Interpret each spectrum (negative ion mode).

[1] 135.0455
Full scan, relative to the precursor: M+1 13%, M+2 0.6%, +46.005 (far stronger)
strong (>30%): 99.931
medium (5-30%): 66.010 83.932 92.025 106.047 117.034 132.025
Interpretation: Ion formula probably C8H7O2-. Much of the strong signal is not assigned to this ion. Observed at 3.5 min.

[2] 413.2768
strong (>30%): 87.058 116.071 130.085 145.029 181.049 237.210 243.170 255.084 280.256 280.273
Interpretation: Small ions: 116.071 C5H10NO2-, 87.058 C3H7N2O-. No confident formula. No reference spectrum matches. The spectrum may be mixed. Observed at 3.6 min.

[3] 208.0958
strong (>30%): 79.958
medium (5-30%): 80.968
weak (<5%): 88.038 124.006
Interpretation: The ion is C9H15NNaO3-. This ion alone may not settle the call. Much of the strong signal is not assigned to this ion. The spectrum may be mixed. Observed at 3.6 min.

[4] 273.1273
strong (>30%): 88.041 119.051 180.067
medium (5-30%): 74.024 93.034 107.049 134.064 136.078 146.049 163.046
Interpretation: Small ions: 88.041 C3H6NO2-, 74.024 C2H4NO2-. Candidate ion formulas, none certain: C12H21N2O3S-, score 0.49. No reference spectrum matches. Observed at 3.6 min.

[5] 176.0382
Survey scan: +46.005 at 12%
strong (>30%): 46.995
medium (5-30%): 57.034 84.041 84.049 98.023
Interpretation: Likely N-formyl-l-methionine, CSCCC(NC=O)C(=O)O (C6H11NO3S, [M-H]-). Likely class: Carboxylic acids and derivatives. Observed at 3.6 min.
Ranked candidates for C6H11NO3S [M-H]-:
N-formyl-l-methionine, CSCCC(NC=O)C(=O)O 77%
4-formamido-2-methylsulfanylbutanoic acid, CSC(CCNC=O)C(=O)O 7%
none of these 16%
Peak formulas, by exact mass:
98.023 C4H4NO2- (C2H6OS lost)
57.034 C3H5O-
46.995 CH3S-

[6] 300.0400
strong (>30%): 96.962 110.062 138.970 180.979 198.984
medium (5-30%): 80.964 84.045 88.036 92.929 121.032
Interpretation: The ion is C8H14NO9S-. This scan alone may not settle the call. Observed at 3.6 min.

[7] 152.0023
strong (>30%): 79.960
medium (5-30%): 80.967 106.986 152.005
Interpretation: Likely inorganic or metal-containing ion. Observed at 3.6 min.

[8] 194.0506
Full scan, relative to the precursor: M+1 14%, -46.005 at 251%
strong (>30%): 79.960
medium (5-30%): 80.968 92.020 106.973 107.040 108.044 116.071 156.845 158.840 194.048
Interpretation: Ion formula probably C6H12NO4S-. Much of the strong signal is not assigned to this ion. Observed at 3.6 min.

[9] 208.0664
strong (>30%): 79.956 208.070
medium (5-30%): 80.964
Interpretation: Tentatively 3[N-Morpholino]propane sulfonic acid, O=S(=O)(O)CCCN1CCOCC1 or a related isomer (C7H15NO4S, [M-H]-). Observed at 3.6 min.
Ranked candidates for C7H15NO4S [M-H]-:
3[N-Morpholino]propane sulfonic acid, O=S(=O)(O)CCCN1CCOCC1 34%
none of these 66%
Peak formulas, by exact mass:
80.964 HO3S-

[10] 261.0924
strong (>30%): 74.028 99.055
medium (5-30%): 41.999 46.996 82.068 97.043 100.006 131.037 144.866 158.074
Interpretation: No confident formula. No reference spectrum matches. Observed at 3.6 min.

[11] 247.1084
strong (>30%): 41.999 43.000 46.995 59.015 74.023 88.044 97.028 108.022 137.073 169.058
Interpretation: Ion formula probably C13H15N2O3-. This ion alone may not settle the call. The spectrum may be mixed. Observed at 3.6 min.

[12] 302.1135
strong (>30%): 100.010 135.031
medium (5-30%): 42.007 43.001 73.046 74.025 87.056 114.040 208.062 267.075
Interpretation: Small ions: 87.056 C3H7N2O-, 74.025 C2H4NO2-. No confident formula. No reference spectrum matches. The spectrum may be mixed. Observed at 3.6 min.

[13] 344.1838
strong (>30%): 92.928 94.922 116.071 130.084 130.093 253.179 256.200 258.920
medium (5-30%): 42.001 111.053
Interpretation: Ion formula probably C15H26N3O6-. This spectrum alone may not be enough to confirm it. Much of the strong signal is not assigned to this ion. The spectrum may be mixed. Observed at 3.6 min.

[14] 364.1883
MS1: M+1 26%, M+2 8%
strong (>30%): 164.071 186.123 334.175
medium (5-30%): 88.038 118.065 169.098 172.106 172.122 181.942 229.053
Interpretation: Ion formula probably C18H26N3O5-. Much of the strong signal is not assigned to this ion. Observed at 3.6 min.

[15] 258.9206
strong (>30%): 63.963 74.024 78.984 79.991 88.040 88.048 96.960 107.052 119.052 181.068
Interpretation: No confident formula. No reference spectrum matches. Observed at 3.6 min.

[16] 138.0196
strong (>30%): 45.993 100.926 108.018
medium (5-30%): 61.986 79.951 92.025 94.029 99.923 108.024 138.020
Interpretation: The ion is C6H4NO3-. Much of the strong signal is not assigned to this ion. The spectrum may be mixed. Observed at 3.6 min.

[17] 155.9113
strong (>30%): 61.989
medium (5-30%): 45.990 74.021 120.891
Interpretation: Likely inorganic or metal-containing ion. This scan alone may not settle the call. The spectrum may be mixed. Observed at 3.6 min.

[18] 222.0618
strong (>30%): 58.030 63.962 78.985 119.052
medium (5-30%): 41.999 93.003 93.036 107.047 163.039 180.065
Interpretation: Neutral losses: C6H12O6 to 41.999. Small ions: 58.030 C2H4NO-. Candidate ion formulas, none certain: C8H16NO2S2-, score 0.44; C11H12NO2S-, score 0.34. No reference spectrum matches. Observed at 3.6 min.

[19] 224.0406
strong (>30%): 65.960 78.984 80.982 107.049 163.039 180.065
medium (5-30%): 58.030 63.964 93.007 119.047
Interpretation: Small ions: 58.030 C2H4NO-. No confident formula. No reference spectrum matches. Observed at 3.6 min.

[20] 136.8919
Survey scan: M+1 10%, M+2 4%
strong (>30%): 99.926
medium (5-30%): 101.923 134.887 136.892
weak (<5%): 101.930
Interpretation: Likely inorganic or metal-containing ion. Observed at 3.6 min.

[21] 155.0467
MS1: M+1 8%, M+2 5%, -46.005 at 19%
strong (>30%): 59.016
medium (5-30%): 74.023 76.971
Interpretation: The ion is C6H7N2O3-. This scan alone may not settle the call. Much of the strong signal is not assigned to this ion. Observed at 3.6 min.

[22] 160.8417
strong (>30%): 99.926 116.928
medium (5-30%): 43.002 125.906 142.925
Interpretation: Likely inorganic or metal-containing ion. This scan alone may not settle the call. Observed at 3.6 min.

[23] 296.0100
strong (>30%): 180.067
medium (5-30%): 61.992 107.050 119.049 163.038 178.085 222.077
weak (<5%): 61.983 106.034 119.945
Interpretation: Candidate ion formulas, none certain: C10H12Cl2NO5-, score 0.12. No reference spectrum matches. The spectrum may be mixed. Observed at 3.6 min.

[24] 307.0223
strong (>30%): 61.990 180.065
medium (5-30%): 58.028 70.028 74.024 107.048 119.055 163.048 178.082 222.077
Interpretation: Small ions: 74.024 C2H4NO2-, 70.028 C3H4NO-. No confident formula. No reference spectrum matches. Observed at 3.6 min.

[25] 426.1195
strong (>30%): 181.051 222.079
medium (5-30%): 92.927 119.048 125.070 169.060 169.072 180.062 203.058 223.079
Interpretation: Candidate ion formulas, none certain: C14H24N3O10S-, score 0.10. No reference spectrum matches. Observed at 3.7 min.

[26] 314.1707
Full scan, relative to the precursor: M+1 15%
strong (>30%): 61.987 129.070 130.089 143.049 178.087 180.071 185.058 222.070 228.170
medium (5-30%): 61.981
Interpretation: Neutral losses: C3H2O3 to 228.170. Small ions: 130.089 C6H12NO2-. No confident formula. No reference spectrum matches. Observed at 3.7 min.

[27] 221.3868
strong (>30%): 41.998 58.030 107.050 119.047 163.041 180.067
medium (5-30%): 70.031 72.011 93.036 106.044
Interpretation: No confident formula. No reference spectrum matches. The spectrum may be mixed. Observed at 3.7 min.

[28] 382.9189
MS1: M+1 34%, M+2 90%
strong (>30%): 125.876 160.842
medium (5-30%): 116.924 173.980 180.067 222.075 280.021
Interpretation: Likely inorganic or metal-containing ion. Observed at 3.7 min.

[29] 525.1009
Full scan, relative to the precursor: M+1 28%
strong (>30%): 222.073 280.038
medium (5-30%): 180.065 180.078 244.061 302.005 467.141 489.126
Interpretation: Ion formula probably C19H21ClF3N4O8-. This ion alone may not settle the call. Observed at 3.7 min.
Peak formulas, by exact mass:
489.126 C19H20F3N4O8- (HCl lost)

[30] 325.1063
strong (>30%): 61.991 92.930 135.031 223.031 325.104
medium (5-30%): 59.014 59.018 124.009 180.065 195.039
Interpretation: The ion is C11H21N2O7S-. Likely class: Carboxylic acids and derivatives. This scan alone may not settle the call. Observed at 3.7 min.
Peak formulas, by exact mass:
325.104 C11H21N2O7S- (precursor)
195.039 C8H7N2O4-
180.065 C9H10NO3-
135.031 C4H7O5-
124.009 C2H6NO3S-
59.014 C2H3O2-

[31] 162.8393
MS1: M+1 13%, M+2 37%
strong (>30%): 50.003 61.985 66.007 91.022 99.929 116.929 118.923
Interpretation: Likely inorganic or metal-containing ion. Observed at 3.7 min.

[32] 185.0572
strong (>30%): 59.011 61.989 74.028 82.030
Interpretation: The ion is C7H9N2O4-. Likely class: Carboxylic acids and derivatives. This scan alone may not settle the call. The spectrum may be mixed. Observed at 3.7 min.
Peak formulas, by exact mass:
82.030 C4H4NO-

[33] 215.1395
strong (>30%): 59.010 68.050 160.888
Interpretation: Ion formula probably C10H19N2O3-. This scan alone may not settle the call. Much of the strong signal is not assigned to this ion. The spectrum may be mixed. Observed at 3.7 min.

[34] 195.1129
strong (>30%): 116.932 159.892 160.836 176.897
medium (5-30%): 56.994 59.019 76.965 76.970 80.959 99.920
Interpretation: The ion is C10H15N2O2-. This ion alone may not settle the call. Much of the strong signal is not assigned to this ion. The spectrum may be mixed. Observed at 3.7 min.

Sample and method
Source: Homo sapiens
Mass spectrometer: ABI Sciex 6600 TripleTOF
Preparation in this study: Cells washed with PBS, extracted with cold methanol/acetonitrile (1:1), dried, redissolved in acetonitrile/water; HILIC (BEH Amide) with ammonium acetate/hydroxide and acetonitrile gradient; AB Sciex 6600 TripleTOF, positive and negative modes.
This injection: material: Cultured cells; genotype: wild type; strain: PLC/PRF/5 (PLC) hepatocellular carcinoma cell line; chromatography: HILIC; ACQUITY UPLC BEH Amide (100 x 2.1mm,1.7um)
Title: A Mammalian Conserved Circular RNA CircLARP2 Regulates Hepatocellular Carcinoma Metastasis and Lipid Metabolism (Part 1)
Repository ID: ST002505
